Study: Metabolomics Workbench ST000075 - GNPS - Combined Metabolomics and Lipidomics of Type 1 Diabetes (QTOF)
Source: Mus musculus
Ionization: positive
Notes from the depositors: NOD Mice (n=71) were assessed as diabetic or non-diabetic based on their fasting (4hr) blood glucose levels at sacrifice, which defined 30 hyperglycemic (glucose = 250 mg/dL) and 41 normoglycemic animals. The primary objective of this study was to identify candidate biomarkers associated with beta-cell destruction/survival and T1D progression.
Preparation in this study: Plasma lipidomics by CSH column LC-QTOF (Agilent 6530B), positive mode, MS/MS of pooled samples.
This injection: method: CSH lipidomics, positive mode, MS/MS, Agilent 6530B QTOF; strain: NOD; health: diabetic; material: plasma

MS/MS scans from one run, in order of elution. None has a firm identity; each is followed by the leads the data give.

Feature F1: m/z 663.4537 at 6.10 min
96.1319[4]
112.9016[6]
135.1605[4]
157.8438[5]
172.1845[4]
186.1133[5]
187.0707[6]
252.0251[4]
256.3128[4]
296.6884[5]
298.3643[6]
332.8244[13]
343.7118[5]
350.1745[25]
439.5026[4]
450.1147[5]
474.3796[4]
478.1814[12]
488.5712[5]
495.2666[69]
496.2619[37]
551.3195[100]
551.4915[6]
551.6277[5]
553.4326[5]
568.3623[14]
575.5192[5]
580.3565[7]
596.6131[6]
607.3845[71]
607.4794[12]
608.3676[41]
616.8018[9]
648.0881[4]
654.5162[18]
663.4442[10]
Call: Ion formula C42H64O4P+; adduct and structure open. Much of the strong signal is not assigned to this ion.

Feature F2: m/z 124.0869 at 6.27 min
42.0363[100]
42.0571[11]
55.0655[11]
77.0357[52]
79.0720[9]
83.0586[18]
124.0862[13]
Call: Best ion formula, uncertain: C6H10N3+. Much of the strong signal is not assigned to this ion.

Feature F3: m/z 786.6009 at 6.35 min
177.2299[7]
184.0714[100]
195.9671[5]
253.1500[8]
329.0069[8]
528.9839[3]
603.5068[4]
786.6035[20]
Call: Best ion formula, uncertain: C44H85NO8P+.

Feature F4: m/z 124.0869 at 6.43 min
42.0336[100] "C2H4N+ loss of C4H6N2"
66.0354[8]
71.8930[7]
111.0602[7]
112.1159[7]
Call: Ion C6H10N3+, likely [M+H]+ of C6H9N3; structure open. Estimated probability 0.78.
Chance of each structure for C6H9N3 [M+H]+: 2-amino-4,6-dimethylpyrimidine, Cc1cc(C)nc(N)n1 0.34; 2,5-dimethylpyrimidin-4-amine, Cc1ncc(C)c(N)n1 0.07; benzene-1,3,5-triamine, Nc1cc(N)cc(N)c1 0.06; not listed 0.53

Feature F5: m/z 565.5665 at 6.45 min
61.0731[6]
281.2974[17]
282.2783[100] "C18H36NO+"
282.9310[3]
283.2902[6]
291.7973[4]
299.3038[58]
309.0174[3]
309.3230[41]
310.3093[82] "C20H40NO+"
311.3127[4]
327.3354[21] "C20H43N2O+"
565.5649[7] "precursor"
Call: Best ion formula, uncertain: C36H73N2O2+. The call may need more than this one scan. Estimated probability 0.83.
Chance of each structure for C36H72N2O2 [M+H]+: N-[2-(hexadecanoylamino)ethyl]octadecanamide, CCCCCCCCCCCCCCCCCC(=O)NCCNC(=O)CCCCCCCCCCCCCCC 0.11; CCCCCCCCCCCCCCCC(=O)NCCN(CC)C(=O)CCCCCCCCCCCCCCC (in silico) 0.05; not listed 0.84

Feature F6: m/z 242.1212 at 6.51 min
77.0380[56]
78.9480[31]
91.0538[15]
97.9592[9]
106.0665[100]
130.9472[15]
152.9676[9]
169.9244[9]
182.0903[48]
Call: By mass alone: 91.0538 C7H7+, 77.0380 C6H5+. Commonly read as 91.0538 (benzyl or tropylium), though other structures fit.

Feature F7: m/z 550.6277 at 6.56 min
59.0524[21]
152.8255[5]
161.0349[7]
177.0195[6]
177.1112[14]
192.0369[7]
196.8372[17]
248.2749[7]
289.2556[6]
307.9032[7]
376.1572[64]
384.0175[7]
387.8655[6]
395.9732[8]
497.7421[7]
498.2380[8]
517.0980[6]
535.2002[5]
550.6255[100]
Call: Best ion formula, uncertain: C38H80N+. A better scan would help confirm this. Much of the strong signal is not assigned to this ion.

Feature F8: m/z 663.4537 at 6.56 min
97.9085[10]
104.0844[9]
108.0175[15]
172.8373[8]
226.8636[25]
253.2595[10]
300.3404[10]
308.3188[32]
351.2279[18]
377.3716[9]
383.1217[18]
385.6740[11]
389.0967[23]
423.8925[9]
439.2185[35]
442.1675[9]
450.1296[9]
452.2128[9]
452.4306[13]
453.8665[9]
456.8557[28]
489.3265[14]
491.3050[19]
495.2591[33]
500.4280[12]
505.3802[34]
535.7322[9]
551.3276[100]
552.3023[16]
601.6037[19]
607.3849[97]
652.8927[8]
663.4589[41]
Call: Likely Tris(2,4-di-tert-butylphenyl)phosphate, CC(C)(C)c1ccc(OP(=O)(Oc2ccc(C(C)(C)C)cc2C(C)(C)C)Oc2ccc(C(C)(C)C)cc2C(C)(C)C)c(C(C)(C)C)c1 or a close isomer (C42H63O4P, [M+H]+). Much of the strong signal is not assigned to this ion.

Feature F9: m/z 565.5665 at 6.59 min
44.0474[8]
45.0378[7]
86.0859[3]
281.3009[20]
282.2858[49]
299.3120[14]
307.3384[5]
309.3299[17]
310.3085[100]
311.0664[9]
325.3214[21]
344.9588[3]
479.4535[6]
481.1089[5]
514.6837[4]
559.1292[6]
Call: Ion formula C36H73N2O2+; adduct and structure open. A better scan would help confirm this.

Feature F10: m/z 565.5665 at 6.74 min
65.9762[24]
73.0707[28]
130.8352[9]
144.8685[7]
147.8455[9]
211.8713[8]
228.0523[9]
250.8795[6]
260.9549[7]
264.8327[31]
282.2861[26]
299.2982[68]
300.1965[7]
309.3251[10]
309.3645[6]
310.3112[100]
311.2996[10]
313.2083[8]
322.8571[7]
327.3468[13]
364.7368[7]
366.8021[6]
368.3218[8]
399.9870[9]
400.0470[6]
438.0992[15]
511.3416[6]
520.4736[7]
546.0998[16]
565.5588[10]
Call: Best ion formula, uncertain: C36H73N2O2+. Much of the strong signal is not assigned to this ion.

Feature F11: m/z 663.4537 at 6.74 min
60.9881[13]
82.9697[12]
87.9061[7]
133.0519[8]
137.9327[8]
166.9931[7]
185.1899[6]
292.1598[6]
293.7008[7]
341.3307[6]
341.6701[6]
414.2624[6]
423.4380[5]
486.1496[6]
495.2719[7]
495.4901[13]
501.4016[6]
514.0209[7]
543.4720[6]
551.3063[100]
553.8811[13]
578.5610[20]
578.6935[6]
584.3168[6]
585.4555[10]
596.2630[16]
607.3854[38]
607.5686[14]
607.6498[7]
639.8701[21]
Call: Best ion formula, uncertain: C42H64O4P+. Much of the strong signal is not assigned to this ion.

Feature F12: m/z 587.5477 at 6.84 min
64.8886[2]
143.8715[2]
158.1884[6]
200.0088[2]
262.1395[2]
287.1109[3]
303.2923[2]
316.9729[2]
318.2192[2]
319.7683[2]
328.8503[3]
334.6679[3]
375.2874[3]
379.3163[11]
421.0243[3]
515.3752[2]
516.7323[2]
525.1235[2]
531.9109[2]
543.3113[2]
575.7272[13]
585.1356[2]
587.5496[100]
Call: Best ion formula, uncertain: C36H72N2NaO2+. Another ion of the same compound would help confirm this.

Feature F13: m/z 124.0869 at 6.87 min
42.0345[100] "C2H4N+ loss of C4H6N2"
42.0514[18]
59.0266[29]
88.1069[9]
101.0476[8]
103.1382[23]
Call: Ion C6H10N3+, likely [M+H]+ of C6H9N3; structure open. Estimated probability 0.86.
Chance of each structure for C6H9N3 [M+H]+: benzene-1,3,5-triamine, Nc1cc(N)cc(N)c1 0.44; benzene-1,2,4-triamine, Nc1ccc(N)c(N)c1 0.07; 3,3'-Iminobispropanenitrile, N#CCCNCCC#N 0.06; 2-amino-4,6-dimethylpyrimidine, Cc1cc(C)nc(N)n1 0.05; not listed 0.38

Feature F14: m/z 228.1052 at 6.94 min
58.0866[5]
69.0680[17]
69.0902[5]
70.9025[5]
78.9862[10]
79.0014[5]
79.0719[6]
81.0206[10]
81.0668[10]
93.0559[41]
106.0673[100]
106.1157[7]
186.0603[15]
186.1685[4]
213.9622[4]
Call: Best ion formula, uncertain: C11H18NO2S+. The call may need more than this one scan.

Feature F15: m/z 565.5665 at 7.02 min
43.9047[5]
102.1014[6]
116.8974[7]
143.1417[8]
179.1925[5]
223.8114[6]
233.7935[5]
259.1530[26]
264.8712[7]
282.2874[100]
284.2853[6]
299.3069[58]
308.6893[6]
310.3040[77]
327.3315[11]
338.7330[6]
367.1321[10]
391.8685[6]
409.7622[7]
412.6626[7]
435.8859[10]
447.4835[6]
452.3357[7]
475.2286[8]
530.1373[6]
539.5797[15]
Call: Best ion formula, uncertain: C36H73N2O2+. Much of the strong signal is not assigned to this ion.

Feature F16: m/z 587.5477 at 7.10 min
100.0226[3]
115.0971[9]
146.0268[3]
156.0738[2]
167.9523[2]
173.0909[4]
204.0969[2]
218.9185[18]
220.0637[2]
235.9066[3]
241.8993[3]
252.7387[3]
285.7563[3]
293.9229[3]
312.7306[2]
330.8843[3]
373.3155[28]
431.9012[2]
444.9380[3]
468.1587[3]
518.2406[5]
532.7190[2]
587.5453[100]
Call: Best ion formula, uncertain: C36H72N2NaO2+. Another ion of the same compound would help confirm this.
